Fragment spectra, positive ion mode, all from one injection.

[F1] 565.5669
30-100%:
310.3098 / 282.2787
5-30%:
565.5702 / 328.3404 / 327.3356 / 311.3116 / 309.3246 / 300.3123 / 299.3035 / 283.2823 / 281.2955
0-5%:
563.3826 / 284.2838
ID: Likely N-[2-(hexadecanoylamino)ethyl]octadecanamide, CCCCCCCCCCCCCCCCCC(=O)NCCNC(=O)CCCCCCCCCCCCCCC or a close isomer (C36H72N2O2, [M+H]+). Likely class: Fatty Acyls. Retention time: 783 s.
Ranked candidates for C36H72N2O2 [M+H]+: N-[2-(hexadecanoylamino)ethyl]octadecanamide, CCCCCCCCCCCCCCCCCC(=O)NCCNC(=O)CCCCCCCCCCCCCCC 73%; something else 27%

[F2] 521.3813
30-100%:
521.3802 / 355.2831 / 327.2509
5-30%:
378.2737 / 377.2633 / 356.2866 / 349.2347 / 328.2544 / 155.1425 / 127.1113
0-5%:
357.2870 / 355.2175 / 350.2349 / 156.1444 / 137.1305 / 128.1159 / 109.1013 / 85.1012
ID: Ion formula probably C29H54NaO6+. Retention time: 643 s.

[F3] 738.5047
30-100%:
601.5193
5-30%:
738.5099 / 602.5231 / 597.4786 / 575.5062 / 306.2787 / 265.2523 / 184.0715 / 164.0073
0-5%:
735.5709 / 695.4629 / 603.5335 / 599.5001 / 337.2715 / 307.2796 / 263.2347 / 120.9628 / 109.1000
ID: Ion formula probably C39H74NNaO8P+. Likely class: Glycerophospholipids. Retention time: 583 s.

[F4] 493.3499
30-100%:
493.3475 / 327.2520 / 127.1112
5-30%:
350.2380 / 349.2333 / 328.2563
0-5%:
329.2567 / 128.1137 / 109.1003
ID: Ion formula probably C27H50NaO6+. Retention time: 616 s.

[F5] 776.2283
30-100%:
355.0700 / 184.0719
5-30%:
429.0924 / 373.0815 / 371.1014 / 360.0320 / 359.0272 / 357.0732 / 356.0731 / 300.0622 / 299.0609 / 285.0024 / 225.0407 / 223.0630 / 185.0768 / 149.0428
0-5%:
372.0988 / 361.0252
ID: Likely siloxane background ion. Retention time: 631 s.

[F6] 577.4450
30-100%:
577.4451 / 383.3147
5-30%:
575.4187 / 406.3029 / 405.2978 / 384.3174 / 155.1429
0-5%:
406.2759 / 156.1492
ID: Ion formula probably C33H62NaO6+. Retention time: 700 s.

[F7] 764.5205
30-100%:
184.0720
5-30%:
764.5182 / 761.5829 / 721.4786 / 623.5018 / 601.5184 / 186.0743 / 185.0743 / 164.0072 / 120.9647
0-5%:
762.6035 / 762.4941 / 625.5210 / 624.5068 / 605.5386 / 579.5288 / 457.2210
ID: Ion formula probably C41H76NNaO8P+. Likely class: Glycerophospholipids. Retention time: 586 s.

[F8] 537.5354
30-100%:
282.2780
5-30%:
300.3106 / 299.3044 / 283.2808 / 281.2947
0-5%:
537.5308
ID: Tentatively N-[2-(hexadecanoylamino)ethyl]hexadecanamide, CCCCCCCCCCCCCCCC(=O)NCCNC(=O)CCCCCCCCCCCCCCC or a related isomer (C34H68N2O2, [M+H]+). Likely class: Fatty Acyls. Retention time: 715 s.
Ranked candidates for C34H68N2O2 [M+H]+: N-[2-(hexadecanoylamino)ethyl]hexadecanamide, CCCCCCCCCCCCCCCC(=O)NCCNC(=O)CCCCCCCCCCCCCCC 68%; something else 32%

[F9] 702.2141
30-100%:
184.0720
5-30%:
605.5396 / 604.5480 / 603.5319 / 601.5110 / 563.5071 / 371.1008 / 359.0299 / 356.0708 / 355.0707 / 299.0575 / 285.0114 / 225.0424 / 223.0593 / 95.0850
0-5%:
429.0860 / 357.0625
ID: Likely siloxane background ion. A better scan would help confirm this. Retention time: 603 s.

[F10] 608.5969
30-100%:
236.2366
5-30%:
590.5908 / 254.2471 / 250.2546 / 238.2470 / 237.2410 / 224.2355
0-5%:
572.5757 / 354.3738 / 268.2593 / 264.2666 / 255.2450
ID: Tentatively the lipid Cer 39:1;O2 (C39H77NO3, [M+H]+). Retention time: 646 s.

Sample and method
Source given for the study: food fermentation metagenome
MS platform: maXis
Preparation in this study: Standard ethanol extraction; C18 reversed-phase UHPLC, Bruker maXis Impact QTOF, positive polarity LC-MS/MS.
Run details: food category: Infant_formula_NFS; extract: ethanol; method: C18 RP-UHPLC, positive polarity, maXis Impact
Study: GFOP - Food - Plate18 fermentedLQ
Repository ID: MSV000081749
